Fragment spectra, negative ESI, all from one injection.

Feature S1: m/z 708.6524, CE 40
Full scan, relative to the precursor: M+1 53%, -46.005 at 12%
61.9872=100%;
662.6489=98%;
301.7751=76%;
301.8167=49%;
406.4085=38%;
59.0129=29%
Composition C44H86NO5-; not identified further. This scan alone may not settle the call. RT = 8.9 min

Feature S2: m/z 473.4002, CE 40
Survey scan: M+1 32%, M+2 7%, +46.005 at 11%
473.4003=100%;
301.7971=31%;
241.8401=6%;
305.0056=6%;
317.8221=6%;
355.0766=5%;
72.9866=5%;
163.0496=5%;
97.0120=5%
Ion formula probably C31H53O3-. This scan alone may not settle the call. RT = 8.9 min

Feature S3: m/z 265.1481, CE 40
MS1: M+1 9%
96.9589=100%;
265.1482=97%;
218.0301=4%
Composition C12H25O4S-; not identified further. This scan alone may not settle the call. RT = 8.9 min

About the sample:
Species: Homo sapiens
Acquired on: Thermo Q Exactive HF hybrid Orbitrap
Preparation in this study: Cells washed in PBS, scraped, extracted in ice-cold methanol with internal lipid standards; HILIC metabolomics and lipidomics on Q Exactive HF, positive and negative mode separately, full MS-ddMS2.
Study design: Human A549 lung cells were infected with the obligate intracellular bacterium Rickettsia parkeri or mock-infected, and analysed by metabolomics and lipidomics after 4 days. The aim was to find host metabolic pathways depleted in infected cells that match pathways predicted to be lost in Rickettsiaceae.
Sample metadata: material: A549 cells; time: 4 days; strain: A549; treatment: mock infection (DMEM only)
Title: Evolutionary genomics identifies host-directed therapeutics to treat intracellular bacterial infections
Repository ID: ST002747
